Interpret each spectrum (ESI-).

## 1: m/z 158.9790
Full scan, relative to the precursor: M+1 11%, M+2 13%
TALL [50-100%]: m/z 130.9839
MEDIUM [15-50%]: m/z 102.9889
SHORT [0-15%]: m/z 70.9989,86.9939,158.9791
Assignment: Reads as magnesium adduct ion (MgC3H3O6-). Confidence 0.86. Observed at 24.2 min. Energy setting: 37.

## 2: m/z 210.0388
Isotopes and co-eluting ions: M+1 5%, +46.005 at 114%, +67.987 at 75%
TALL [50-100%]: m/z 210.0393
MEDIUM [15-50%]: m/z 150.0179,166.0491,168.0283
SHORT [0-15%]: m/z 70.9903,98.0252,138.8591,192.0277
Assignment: [M+Na-2H]- of C7H11NO5, probably N-acetyl-dl-glutamic acid, CC(=O)NC(CCC(=O)O)C(=O)O. Another ion of the same compound would help confirm this. Confidence 0.88. Observed at 24.3 min. Energy setting: 37.
Peaks:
m/z 98.0252 C4H4NO2-
m/z 150.0179 C5H5NNaO3- (loss of C2H4O2)
m/z 166.0491 C6H9NNaO3- (loss of CO2)
m/z 168.0283 C5H7NNaO4- (loss of C2H2O)
m/z 192.0277 C7H7NNaO4- (loss of H2O)
m/z 210.0393 precursor

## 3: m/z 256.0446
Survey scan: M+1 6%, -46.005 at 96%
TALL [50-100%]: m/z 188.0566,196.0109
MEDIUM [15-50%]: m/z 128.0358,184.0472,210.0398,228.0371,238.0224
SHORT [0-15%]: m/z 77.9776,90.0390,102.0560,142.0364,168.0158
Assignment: Best ion formula, uncertain: C8H11NNaO7-. Another ion of the same compound would help confirm this. Confidence 0.75. Observed at 24.3 min. Energy setting: 37.
Peaks:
m/z 102.0560 C4H8NO2-
m/z 128.0358 C5H6NO3-
m/z 142.0364 C2H8NO6-
m/z 168.0158 C3H6NO7- (loss of C5H5Na)
m/z 184.0472 C4H10NO7- (loss of C4HNa)
m/z 188.0566 C7H10NO5- (loss of CHNaO2)
m/z 210.0398 C7H9NNaO5- (loss of CH2O2)

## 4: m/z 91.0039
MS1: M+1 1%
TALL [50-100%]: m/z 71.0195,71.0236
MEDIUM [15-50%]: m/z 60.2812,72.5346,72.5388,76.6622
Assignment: Best ion formula, uncertain: C2H3O4-. Much of the strong signal is not assigned to this ion. Observed at 24.5 min. Energy setting: 37.

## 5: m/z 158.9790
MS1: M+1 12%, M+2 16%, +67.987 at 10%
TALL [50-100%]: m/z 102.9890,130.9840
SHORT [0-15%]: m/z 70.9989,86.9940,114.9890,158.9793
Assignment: Reads as magnesium adduct ion (MgC3H3O6-). Confidence 0.86. Observed at 25.1 min. Energy setting: 37.

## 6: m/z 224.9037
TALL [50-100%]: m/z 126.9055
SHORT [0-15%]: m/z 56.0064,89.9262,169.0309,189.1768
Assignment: Reads as inorganic or metal-containing ion. Confidence 0.65. Observed at 25.1 min. Energy setting: 37.

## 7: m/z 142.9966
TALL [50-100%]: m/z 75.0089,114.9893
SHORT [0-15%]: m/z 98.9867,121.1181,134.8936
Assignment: Best ion formula, uncertain: C3H4NaO5-. Another ion of the same compound would help confirm this. Confidence 0.68. Observed at 25.1 min. Energy setting: 37.
Peaks:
m/z 75.0089 C2H3O3- (loss of CHNaO2)

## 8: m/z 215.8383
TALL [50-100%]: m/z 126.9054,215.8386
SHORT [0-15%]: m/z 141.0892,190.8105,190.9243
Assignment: Reads as inorganic or metal-containing ion. Confidence 0.65. Observed at 25.4 min. Energy setting: 37.

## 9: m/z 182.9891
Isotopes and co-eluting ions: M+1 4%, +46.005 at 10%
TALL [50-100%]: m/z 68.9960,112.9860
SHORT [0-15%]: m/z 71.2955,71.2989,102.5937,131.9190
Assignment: Composition C3HF6O2-; not identified further. Confidence 0.92. Observed at 25.4 min. Energy setting: 37.
Peaks:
m/z 68.9960 CF3-
m/z 112.9860 C2F3O2- (loss of CHF3)

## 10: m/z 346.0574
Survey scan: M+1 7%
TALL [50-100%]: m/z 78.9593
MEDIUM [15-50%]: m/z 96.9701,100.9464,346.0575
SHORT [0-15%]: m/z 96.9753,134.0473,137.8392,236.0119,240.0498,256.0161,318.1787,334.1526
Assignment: [M-H]- of C10H14N5O7P, probably adenosine 5'-monophosphate, Nc1ncnc2c1ncn2C1OC(COP(=O)(O)O)C(O)C1O. Likely class: Purine nucleotides. Confidence 0.83. Observed at 25.5 min. Energy setting: 37.
Peaks:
m/z 78.9593 O3P- metaphosphate
m/z 96.9701 H2O4P- dihydrogen phosphate
m/z 346.0575 precursor
Structure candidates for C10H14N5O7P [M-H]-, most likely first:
adenosine 5'-monophosphate, Nc1ncnc2c1ncn2C1OC(COP(=O)(O)O)C(O)C1O: 83%
other: 17%

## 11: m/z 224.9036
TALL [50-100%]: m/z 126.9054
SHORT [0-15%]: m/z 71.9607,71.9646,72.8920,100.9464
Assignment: Reads as inorganic or metal-containing ion. Confidence 0.65. Observed at 25.9 min. Energy setting: 37.

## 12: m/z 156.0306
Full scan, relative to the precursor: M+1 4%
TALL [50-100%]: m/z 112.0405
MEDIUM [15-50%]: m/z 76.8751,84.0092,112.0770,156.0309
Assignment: Likely formula C6H7NO4 ([M-H]-, ion C6H6NO4-). Confidence 0.83. Observed at 26.0 min. Energy setting: 37.
Peaks:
m/z 84.0092 C3H2NO2- (loss of C3H4O2)
m/z 112.0405 C5H6NO2- (loss of CO2)
m/z 156.0309 precursor
Structure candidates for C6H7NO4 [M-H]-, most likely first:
3-(2-oxo-3H-1,3-oxazol-5-yl)propanoic acid, O=C(O)CCc1c[nH]c(=O)o1: 13%
3,4-dioxopiperidine-2-carboxylic acid, O=C1CCNC(C(=O)O)C1=O: 7%
2-Aminomuconic acid, NC(=CC=CC(=O)O)C(=O)O: 6%
other: 74%

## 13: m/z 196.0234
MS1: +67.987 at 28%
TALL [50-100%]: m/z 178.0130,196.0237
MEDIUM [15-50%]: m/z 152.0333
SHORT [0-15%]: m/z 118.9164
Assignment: Likely formula C6H9NO5 ([M+Na-2H]-, ion C6H7NNaO5-). Another ion of the same compound would help confirm this. Confidence 0.90. Observed at 26.1 min. Energy setting: 37.
Peaks:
m/z 152.0333 C5H7NNaO3- (loss of CO2)
m/z 178.0130 C6H5NNaO4- (loss of H2O)
m/z 196.0237 precursor

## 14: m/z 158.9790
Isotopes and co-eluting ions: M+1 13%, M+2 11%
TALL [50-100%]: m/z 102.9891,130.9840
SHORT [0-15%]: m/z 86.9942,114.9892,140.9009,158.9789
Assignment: Reads as magnesium adduct ion (MgC3H3O6-). Confidence 0.86. Observed at 26.3 min. Energy setting: 37.

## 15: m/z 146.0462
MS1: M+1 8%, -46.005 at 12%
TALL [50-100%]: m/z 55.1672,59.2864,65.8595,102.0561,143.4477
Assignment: Best ion formula, uncertain: C5H8NO4-. Another ion of the same compound would help confirm this. Much of the strong signal is not assigned to this ion. Observed at 26.4 min. Energy setting: 37.

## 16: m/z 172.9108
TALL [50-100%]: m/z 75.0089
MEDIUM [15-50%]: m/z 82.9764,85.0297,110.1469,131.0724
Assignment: No confident match or formula. The spectrum may be mixed. Observed at 26.5 min. Energy setting: 37.

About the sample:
Organism: Mus musculus
Instrument: Thermo Q Exactive Plus Orbitrap
Study design: Primary hepatocytes from GLS2 knockout and wild-type mice were compared after a glutamine-free period and 60 min of glutamine resupply. The aim was to find metabolite features altered by GLS2 loss and to test a retention time prediction model for identifying them.
Genotype: wild type
Treatment: 5 mM glutamine resupply after glutamine-free medium
Material: primary hepatocytes
Time: 60 min after glutamine
Sample: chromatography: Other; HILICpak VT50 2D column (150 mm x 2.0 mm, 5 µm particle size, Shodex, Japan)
Data set: GLS2KO vs WT mouse hepatocytes
Repository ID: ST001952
